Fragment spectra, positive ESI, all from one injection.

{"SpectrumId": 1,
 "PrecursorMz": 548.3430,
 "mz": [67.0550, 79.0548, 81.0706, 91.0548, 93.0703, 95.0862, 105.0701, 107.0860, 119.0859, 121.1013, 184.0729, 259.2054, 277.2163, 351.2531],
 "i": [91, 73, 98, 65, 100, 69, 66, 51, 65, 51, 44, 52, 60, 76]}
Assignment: By mass alone: 121.1013 C9H13+, 119.0859 C9H11+, 107.0860 C8H11+, 105.0701 C8H9+, 93.0703 C7H9+. No confident formula. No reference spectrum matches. Energy setting: 27.5.

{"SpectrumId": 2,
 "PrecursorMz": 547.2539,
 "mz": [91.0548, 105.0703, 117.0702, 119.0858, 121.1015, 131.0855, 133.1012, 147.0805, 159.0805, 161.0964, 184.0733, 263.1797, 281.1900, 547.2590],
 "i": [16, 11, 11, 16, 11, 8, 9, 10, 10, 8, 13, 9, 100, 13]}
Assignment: Best ion formula, uncertain: C29H39O10+. Energy setting: 27.5.
Peak assignments: 547.2590: C29H39O10+ precursor; 281.1900: C20H25O+; 263.1797: C20H23+; 184.0733: C9H12O4+•; 161.0964: C11H13O+; 159.0805: C11H11O+; 147.0805: C10H11O+; 133.1012: C10H13+; 131.0855: C10H11+; 121.1015: C9H13+; 119.0858: C9H11+; 117.0702: C9H9+; 105.0703: C8H9+; 91.0548: C7H7+

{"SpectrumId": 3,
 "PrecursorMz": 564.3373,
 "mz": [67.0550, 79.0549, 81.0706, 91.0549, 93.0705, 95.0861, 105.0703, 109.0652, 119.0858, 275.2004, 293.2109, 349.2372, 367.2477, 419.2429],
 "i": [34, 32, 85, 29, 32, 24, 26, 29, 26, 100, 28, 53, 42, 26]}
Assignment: A weak lead: MGMG 18:3;O2, C27H46O11, [M+NH4]+. Energy setting: 27.5.
Peak assignments: 419.2429: C24H35O6+; 367.2477: C21H35O5+; 293.2109: C18H29O3+; 275.2004: C18H27O2+; 119.0858: C9H11+; 109.0652: C7H9O+; 105.0703: C8H9+; 95.0861: C7H11+; 93.0705: C7H9+; 91.0549: C7H7+; 81.0706: C6H9+; 79.0549: C6H7+; 67.0550: C5H7+

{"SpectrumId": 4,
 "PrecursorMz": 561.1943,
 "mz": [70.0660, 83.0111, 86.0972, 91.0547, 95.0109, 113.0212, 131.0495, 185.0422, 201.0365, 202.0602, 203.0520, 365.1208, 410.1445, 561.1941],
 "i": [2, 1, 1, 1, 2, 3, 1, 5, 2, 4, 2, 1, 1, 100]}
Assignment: By mass alone: 91.0547 C7H7+. No confident formula. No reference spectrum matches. Energy setting: 27.5.

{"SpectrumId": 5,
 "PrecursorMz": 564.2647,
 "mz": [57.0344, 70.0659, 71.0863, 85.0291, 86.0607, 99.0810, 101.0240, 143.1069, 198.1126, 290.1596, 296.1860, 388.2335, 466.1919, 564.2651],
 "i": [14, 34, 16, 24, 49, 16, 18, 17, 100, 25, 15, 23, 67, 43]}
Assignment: Best ion formula, uncertain: C25H42NO13+. Energy setting: 27.5.
Peak assignments: 564.2651: C25H42NO13+ precursor; 466.1919: C19H32NO12+ (loss of C6H10O); 388.2335: C19H34NO7+; 296.1860: C16H26NO4+; 290.1596: C13H24NO6+; 198.1126: C10H16NO3+; 143.1069: C8H15O2+; 101.0240: C4H5O3+; 99.0810: C6H11O+; 86.0607: C4H8NO+; 85.0291: C4H5O2+; 71.0863: C5H11+; 70.0659: C4H8N+; 57.0344: C3H5O+

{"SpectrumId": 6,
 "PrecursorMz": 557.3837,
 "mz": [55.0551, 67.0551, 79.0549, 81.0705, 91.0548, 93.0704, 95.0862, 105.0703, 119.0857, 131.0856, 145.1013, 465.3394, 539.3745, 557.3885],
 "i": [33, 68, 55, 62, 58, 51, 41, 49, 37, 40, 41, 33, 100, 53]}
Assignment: Losses from the precursor: H2O to 539.3745. By mass alone: 145.1013 C11H13+, 131.0856 C10H11+, 119.0857 C9H11+, 105.0703 C8H9+, 93.0704 C7H9+. No confident formula. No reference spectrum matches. Energy setting: 27.5.

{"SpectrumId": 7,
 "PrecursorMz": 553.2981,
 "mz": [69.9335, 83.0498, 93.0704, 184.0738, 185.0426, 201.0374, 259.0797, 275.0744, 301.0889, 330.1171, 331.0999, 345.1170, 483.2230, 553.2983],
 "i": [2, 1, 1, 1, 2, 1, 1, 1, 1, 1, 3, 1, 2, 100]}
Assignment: A weak lead: MGMG 18:3;O, C27H46O10, [M+Na]+. Energy setting: 27.5.
Peak assignments: 553.2983: C27H46NaO10+ precursor; 331.0999: C12H20NaO9+; 301.0889: C11H18NaO8+; 275.0744: C9H16NaO8+; 259.0797: C9H16NaO7+; 201.0374: C6H10NaO6+; 185.0426: C6H10NaO5+; 184.0738: C9H12O4+•; 93.0704: C7H9+; 83.0498: C5H7O+

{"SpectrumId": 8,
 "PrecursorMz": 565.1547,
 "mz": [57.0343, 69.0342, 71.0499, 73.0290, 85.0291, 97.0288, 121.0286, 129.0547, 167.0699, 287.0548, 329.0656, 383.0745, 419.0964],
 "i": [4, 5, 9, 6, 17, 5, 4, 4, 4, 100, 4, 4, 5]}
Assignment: Tentatively CC1OC(OC2C(Oc3c(-c4ccc(O)cc4)oc4cc(O)cc(O)c4c3=O)OCC(O)C2O)C(O)C(O)C1O or a related isomer (C26H28O14, [M+H]+). Class: Flavonoids. Energy setting: 27.5.
Peak assignments: 419.0964: C20H19O10+; 287.0548: C15H11O6+; 167.0699: C9H11O3+; 97.0288: C5H5O2+; 85.0291: C4H5O2+; 73.0290: C3H5O2+; 71.0499: C4H7O+; 69.0342: C4H5O+
Structure candidates for C26H28O14 [M+H]+, most likely first: CC1OC(OC2C(Oc3c(-c4ccc(O)cc4)oc4cc(O)cc(O)c4c3=O)OCC(O)C2O)C(O)C(O)C1O: 7%; Artabotryside B, CC1OC(OC2C(Oc3c(-c4ccc(O)cc4)oc4cc(O)cc(O)c4c3=O)OC(CO)C2O)C(O)C(O)C1O: 4%; none of these: 89%

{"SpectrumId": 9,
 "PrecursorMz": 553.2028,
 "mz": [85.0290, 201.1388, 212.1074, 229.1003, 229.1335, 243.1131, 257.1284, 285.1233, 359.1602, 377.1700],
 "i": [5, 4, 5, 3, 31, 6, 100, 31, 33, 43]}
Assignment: Losses from the precursor: C6H8O6 to 377.1700. Candidate ion formulas, none certain: C25H33N2O12+, score 0.61. Assuming C25H33N2O12+: fragment formulas: 377.1700 C19H25N2O6+, 359.1602 C19H23N2O5+, 285.1233 C16H17N2O3+, 257.1284 C15H17N2O2+, 243.1131 C14H15N2O2+, 229.1335 C14H17N2O+, 212.1074 C14H14NO+, 201.1388 C13H17N2+, 85.0290 C4H5O2+. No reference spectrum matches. Energy setting: 27.5.

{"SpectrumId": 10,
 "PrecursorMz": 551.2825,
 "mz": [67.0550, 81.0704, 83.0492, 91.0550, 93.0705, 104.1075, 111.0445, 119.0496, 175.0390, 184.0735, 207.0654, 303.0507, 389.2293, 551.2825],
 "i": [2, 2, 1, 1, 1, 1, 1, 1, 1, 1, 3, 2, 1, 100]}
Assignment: Losses from the precursor: C6H10O5 to 389.2293. By mass alone: 111.0445 C6H7O2+, 104.1075 C5H14NO+, 83.0492 C5H7O+, 81.0704 C6H9+. No confident formula. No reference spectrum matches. Energy setting: 27.5.

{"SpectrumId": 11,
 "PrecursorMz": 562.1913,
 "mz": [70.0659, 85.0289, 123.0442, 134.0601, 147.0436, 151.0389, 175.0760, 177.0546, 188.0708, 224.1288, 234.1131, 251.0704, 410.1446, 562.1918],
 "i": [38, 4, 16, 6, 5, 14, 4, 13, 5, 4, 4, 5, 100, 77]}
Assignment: Likely formula C27H31NO12 ([M+H]+, ion C27H32NO12+). Energy setting: 27.5.
Peak assignments: 562.1918: C27H32NO12+ precursor; 410.1446: C19H24NO9+; 251.0704: C16H11O3+; 224.1288: C12H18NO3+; 188.0708: C11H10NO2+; 177.0546: C10H9O3+; 175.0760: C11H11O2+; 151.0389: C8H7O3+; 147.0436: C9H7O2+; 134.0601: C8H8NO+; 123.0442: C7H7O2+; 70.0659: C4H8N+

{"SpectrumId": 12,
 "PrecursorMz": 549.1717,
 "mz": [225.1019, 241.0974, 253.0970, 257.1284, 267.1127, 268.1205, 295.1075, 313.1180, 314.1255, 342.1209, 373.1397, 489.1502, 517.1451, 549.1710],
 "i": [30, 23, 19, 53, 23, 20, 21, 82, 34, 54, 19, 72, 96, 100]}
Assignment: Losses from the precursor: CH4O to 517.1451, C2H4O2 to 489.1502, C6H8O6 to 373.1397. Candidate ion formulas, none certain: C25H29N2O12+, score 0.51. Assuming C25H29N2O12+: main product ions: 517.1451 C24H25N2O11+, 489.1502 C23H25N2O10+, 373.1397 C19H21N2O6+, 313.1180 C17H17N2O4+, 295.1075 C17H15N2O3+, 267.1127 C16H15N2O2+, 257.1284 C15H17N2O2+, 253.0970 C15H13N2O2+, 241.0974 C14H13N2O2+, 225.1019 C14H13N2O+. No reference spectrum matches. Energy setting: 27.5.

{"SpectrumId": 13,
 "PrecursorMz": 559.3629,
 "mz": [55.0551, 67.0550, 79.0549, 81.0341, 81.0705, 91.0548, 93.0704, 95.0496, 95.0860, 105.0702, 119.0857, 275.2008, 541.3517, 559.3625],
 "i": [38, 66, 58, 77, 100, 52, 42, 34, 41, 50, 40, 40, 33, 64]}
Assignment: Best ion formula, uncertain: C33H51O7+. Energy setting: 27.5.
Peak assignments: 559.3625: C33H51O7+ precursor; 541.3517: C33H49O6+ (loss of H2O); 275.2008: C18H27O2+; 119.0857: C9H11+; 105.0702: C8H9+; 95.0860: C7H11+; 95.0496: C6H7O+; 93.0704: C7H9+; 91.0548: C7H7+; 81.0705: C6H9+; 81.0341: C5H5O+; 79.0549: C6H7+; 67.0550: C5H7+; 55.0551: C4H7+

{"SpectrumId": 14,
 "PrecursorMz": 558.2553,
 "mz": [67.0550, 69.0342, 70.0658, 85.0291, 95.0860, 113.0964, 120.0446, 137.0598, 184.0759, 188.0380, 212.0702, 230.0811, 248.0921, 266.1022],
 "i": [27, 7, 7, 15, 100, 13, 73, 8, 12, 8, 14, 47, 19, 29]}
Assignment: By mass alone: 137.0598 C8H9O2+, 113.0964 C7H13O+, 95.0860 C7H11+. Candidate ion formulas, none certain: C26H40NO12+, score 0.36. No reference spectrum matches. Energy setting: 27.5.

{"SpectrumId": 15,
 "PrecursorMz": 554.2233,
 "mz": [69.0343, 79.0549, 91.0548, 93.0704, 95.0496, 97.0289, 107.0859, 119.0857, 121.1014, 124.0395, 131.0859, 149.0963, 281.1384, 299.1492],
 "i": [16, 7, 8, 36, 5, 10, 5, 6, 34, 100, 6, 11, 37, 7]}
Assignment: Best ion formula, uncertain: C26H36NO12+. Energy setting: 27.5.
Peak assignments: 299.1492: C15H23O6+; 281.1384: C15H21O5+; 149.0963: C10H13O+; 131.0859: C10H11+; 124.0395: C6H6NO2+; 121.1014: C9H13+; 119.0857: C9H11+; 107.0859: C8H11+; 97.0289: C5H5O2+; 95.0496: C6H7O+; 93.0704: C7H9+; 91.0548: C7H7+; 79.0549: C6H7+; 69.0343: C4H5O+

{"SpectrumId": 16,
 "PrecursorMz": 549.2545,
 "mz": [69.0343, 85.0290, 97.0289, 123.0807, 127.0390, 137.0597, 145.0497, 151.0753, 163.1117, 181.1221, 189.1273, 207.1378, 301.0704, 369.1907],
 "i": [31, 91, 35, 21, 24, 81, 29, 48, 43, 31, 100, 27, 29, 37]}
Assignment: Losses from the precursor: C6H12O6 to 369.1907. By mass alone: 163.1117 C11H15O+, 145.0497 C6H9O4+, 127.0390 C6H7O3+, 123.0807 C8H11O+, 97.0289 C5H5O2+. No confident formula. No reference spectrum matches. Energy setting: 27.5.

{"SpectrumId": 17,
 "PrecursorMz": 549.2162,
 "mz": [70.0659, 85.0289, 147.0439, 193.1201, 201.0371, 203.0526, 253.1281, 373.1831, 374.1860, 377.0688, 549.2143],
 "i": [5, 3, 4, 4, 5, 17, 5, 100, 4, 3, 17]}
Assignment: No confident formula. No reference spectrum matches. Energy setting: 27.5.

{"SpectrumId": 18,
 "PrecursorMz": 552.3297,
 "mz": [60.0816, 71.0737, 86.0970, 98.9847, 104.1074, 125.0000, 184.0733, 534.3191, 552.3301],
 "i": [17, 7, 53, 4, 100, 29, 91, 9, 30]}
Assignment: A weak lead: LPC 18:2;O2, C26H50NO9P, [M+H]+. Energy setting: 27.5.
Peak assignments: 552.3301: C26H51NO9P+ precursor; 534.3191: C26H49NO8P+ (loss of H2O); 184.0733: C5H15NO4P+; 125.0000: C2H6O4P+; 104.1074: C5H14NO+; 98.9847: H4O4P+; 86.0970: C5H12N+; 60.0816: C3H10N+

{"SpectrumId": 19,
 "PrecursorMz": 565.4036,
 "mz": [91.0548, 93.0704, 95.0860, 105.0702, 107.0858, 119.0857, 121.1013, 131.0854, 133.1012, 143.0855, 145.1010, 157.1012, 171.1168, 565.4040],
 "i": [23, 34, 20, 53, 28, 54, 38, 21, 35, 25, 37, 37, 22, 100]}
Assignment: Tentatively CC(C#CC1=C(C)CC(O)CC1(C)C)=CC=CC(C)=CC=CC=C(C)C=CC=C(C)C#CC1C(C)=CC(O)CC1(C)C or a related isomer (C40H52O2, [M+H]+). Class: Prenol lipids. Energy setting: 27.5.
Peak assignments: 565.4040: C40H53O2+ precursor; 171.1168: C13H15+; 157.1012: C12H13+; 145.1010: C11H13+; 143.0855: C11H11+; 133.1012: C10H13+; 131.0854: C10H11+; 121.1013: C9H13+; 119.0857: C9H11+; 107.0858: C8H11+; 105.0702: C8H9+; 95.0860: C7H11+; 93.0704: C7H9+; 91.0548: C7H7+
Structure candidates, most likely first: violaxanthin, CC(C=CC=C(C)C=CC12OC1(C)CC(O)CC2(C)C)=CC=CC=C(C)C=CC=C(C)C=CC12OC1(C)CC(O)CC2(C)C as [M+H-2H2O]+: 5%; CC(C#CC1=C(C)CC(O)CC1(C)C)=CC=CC(C)=CC=CC=C(C)C=CC=C(C)C#CC1C(C)=CC(O)CC1(C)C as [M+H]+: 5%; none of these: 90%

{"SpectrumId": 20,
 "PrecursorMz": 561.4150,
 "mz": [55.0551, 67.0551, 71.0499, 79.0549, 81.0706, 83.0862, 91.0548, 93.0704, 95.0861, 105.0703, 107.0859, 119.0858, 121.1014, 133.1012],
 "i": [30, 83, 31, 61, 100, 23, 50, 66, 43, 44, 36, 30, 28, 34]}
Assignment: Best ion formula, uncertain: C34H57O6+. Energy setting: 27.5.
Peak assignments: 133.1012: C10H13+; 121.1014: C9H13+; 119.0858: C9H11+; 107.0859: C8H11+; 105.0703: C8H9+; 95.0861: C7H11+; 93.0704: C7H9+; 91.0548: C7H7+; 83.0862: C6H11+; 81.0706: C6H9+; 79.0549: C6H7+; 71.0499: C4H7O+; 67.0551: C5H7+; 55.0551: C4H7+

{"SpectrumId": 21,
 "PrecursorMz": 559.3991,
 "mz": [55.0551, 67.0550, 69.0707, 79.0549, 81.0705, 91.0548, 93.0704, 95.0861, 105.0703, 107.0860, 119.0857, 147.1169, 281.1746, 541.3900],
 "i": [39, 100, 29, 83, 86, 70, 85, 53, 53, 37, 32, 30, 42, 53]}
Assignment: Best ion formula, uncertain: C34H55O6+. Energy setting: 27.5.
Peak assignments: 541.3900: C34H53O5+ (loss of H2O); 281.1746: C16H25O4+; 147.1169: C11H15+; 119.0857: C9H11+; 107.0860: C8H11+; 105.0703: C8H9+; 95.0861: C7H11+; 93.0704: C7H9+; 91.0548: C7H7+; 81.0705: C6H9+; 79.0549: C6H7+; 69.0707: C5H9+; 67.0550: C5H7+; 55.0551: C4H7+

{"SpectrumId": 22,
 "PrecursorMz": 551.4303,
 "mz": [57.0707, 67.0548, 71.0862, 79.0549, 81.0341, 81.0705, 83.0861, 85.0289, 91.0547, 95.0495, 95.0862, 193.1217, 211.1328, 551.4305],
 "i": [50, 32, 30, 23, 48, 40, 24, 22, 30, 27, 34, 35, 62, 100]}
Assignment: Best ion formula, uncertain: C33H59O6+. Energy setting: 27.5.
Peak assignments: 551.4305: C33H59O6+ precursor; 211.1328: C12H19O3+; 193.1217: C12H17O2+; 95.0862: C7H11+; 95.0495: C6H7O+; 91.0547: C7H7+; 85.0289: C4H5O2+; 83.0861: C6H11+; 81.0705: C6H9+; 81.0341: C5H5O+; 79.0549: C6H7+; 71.0862: C5H11+; 67.0548: C5H7+; 57.0707: C4H9+

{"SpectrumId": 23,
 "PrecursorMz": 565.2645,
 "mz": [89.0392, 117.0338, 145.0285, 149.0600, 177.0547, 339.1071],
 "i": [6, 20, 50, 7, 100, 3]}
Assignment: Likely formula C29H40O11 ([M+H]+, ion C29H41O11+). Energy setting: 27.5.
Peak assignments: 177.0547: C10H9O3+; 149.0600: C9H9O2+; 145.0285: C9H5O2+; 117.0338: C8H5O+; 89.0392: C7H5+

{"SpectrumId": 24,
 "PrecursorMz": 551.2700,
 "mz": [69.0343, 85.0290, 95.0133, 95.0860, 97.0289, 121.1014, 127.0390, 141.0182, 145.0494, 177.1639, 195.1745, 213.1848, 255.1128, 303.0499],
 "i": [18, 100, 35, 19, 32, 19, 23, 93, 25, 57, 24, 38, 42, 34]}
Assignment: Best ion formula, uncertain: C25H43O13+. Energy setting: 27.5.
Peak assignments: 303.0499: C15H11O7+; 213.1848: C13H25O2+; 195.1745: C13H23O+; 177.1639: C13H21+; 145.0494: C6H9O4+; 141.0182: C6H5O4+; 127.0390: C6H7O3+; 121.1014: C9H13+; 97.0289: C5H5O2+; 95.0860: C7H11+; 95.0133: C5H3O2+; 85.0290: C4H5O2+; 69.0343: C4H5O+

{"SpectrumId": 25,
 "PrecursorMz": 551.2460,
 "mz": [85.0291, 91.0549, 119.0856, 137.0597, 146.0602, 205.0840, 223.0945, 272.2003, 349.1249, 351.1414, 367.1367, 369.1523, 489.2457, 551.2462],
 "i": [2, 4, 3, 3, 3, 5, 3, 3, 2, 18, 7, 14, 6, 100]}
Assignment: Best ion formula, uncertain: C26H40NaO11+. Energy setting: 27.5.
Peak assignments: 551.2462: C26H40NaO11+ precursor; 489.2457: C25H38NaO8+ (loss of CH2O3); 369.1523: C16H26NaO8+; 367.1367: C16H24NaO8+; 351.1414: C16H24NaO7+; 223.0945: C10H16NaO4+; 205.0840: C10H14NaO3+; 137.0597: C8H9O2+; 119.0856: C9H11+; 91.0549: C7H7+; 85.0291: C4H5O2+

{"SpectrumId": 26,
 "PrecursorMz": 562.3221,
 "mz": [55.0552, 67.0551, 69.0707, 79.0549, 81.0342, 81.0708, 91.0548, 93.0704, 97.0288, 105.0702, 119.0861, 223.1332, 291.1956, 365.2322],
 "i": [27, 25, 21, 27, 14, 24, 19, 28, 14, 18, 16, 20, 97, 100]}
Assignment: Likely formula C27H44O11 ([M+NH4]+, ion C27H48NO11+). Energy setting: 27.5.
Peak assignments: 365.2322: C21H33O5+; 291.1956: C18H27O3+; 223.1332: C13H19O3+; 119.0861: C9H11+; 105.0702: C8H9+; 97.0288: C5H5O2+; 93.0704: C7H9+; 91.0548: C7H7+; 81.0708: C6H9+; 81.0342: C5H5O+; 79.0549: C6H7+; 69.0707: C5H9+; 67.0551: C5H7+; 55.0552: C4H7+

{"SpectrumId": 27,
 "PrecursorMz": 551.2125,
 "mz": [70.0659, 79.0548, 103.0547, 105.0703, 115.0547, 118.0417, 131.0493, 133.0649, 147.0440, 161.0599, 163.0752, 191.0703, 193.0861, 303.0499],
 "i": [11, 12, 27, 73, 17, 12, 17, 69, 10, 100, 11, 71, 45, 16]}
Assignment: By mass alone: 115.0547 C9H7+, 105.0703 C8H9+, 103.0547 C8H7+. No confident formula. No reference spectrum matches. Energy setting: 27.5.

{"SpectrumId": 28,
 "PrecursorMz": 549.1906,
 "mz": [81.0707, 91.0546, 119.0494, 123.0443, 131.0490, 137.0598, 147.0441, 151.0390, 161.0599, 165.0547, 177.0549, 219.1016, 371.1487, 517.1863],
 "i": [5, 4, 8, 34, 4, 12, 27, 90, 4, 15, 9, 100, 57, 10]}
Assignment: Candidate ion formulas, none certain: C34H29O7+, score 0.73. The first would be C34H28O7 as [M+H]+. Assuming C34H29O7+: fragment formulas: 219.1016 C13H15O3+, 177.0549 C10H9O3+, 165.0547 C9H9O3+, 151.0390 C8H7O3+, 147.0441 C9H7O2+, 137.0598 C8H9O2+, 131.0490 C9H7O+, 123.0443 C7H7O2+, 119.0494 C8H7O+, 91.0546 C7H7+, 81.0707 C6H9+. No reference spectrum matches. Energy setting: 27.5.

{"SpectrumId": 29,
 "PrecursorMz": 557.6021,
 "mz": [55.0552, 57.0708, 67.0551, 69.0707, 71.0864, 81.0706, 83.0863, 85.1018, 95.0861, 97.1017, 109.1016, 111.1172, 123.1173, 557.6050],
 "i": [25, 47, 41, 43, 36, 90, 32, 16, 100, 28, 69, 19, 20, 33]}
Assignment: Best ion formula, uncertain: C40H77+. Energy setting: 27.5.
Peak assignments: 557.6050: C40H77+ precursor; 123.1173: C9H15+; 111.1172: C8H15+; 109.1016: C8H13+; 97.1017: C7H13+; 95.0861: C7H11+; 85.1018: C6H13+; 83.0863: C6H11+; 81.0706: C6H9+; 71.0864: C5H11+; 69.0707: C5H9+; 67.0551: C5H7+; 57.0708: C4H9+; 55.0552: C4H7+

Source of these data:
Study organism: Albizia julibrissin
Instrument: Q Exactive
Dataset: Reference metabolome of Albizia julibrissin, several tissues, redundant spectra removed
